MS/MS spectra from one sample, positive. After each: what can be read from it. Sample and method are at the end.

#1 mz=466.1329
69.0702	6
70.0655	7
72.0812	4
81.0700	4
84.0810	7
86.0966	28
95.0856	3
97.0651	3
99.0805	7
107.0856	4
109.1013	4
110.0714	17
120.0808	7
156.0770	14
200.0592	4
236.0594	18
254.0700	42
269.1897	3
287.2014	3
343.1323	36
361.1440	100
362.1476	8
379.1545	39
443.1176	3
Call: Tentative composition C21H24NO11+. This scan alone may not settle the call. Much of the strong signal is not assigned to this ion. Retention time: 3.3 min.

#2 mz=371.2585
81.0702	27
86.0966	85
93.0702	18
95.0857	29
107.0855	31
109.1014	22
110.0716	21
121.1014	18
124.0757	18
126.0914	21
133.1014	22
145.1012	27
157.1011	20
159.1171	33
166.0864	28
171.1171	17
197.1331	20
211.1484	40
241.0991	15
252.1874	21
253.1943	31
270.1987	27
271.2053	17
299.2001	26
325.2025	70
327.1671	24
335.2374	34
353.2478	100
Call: Precursor loses H2O to 353.2478, 2 H2O to 335.2374. Fragments with one fitting formula: 171.1171 C13H15+, 159.1171 C12H15+, 157.1011 C12H13+, 145.1012 C11H13+, 133.1014 C10H13+, 121.1014 C9H13+, 109.1014 C8H13+, 107.0855 C8H11+, 95.0857 C7H11+, 93.0702 C7H9+, 86.0966 C5H12N+, 81.0702 C6H9+. Often a marker: 86.0966 (leucine or isoleucine immonium); isomers are possible. Retention time: 3.6 min.

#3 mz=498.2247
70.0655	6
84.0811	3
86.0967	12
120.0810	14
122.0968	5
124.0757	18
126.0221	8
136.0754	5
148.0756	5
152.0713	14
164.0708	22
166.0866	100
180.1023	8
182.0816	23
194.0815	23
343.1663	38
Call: Fragments with one fitting formula: 152.0713 C8H10NO2+, 122.0968 C8H12N+, 120.0810 C8H10N+, 86.0967 C5H12N+, 70.0655 C4H8N+. Ranked ion formulas (unconfirmed): C24H37NO8P+ (98% of fragment height). Retention time: 3.5 min.
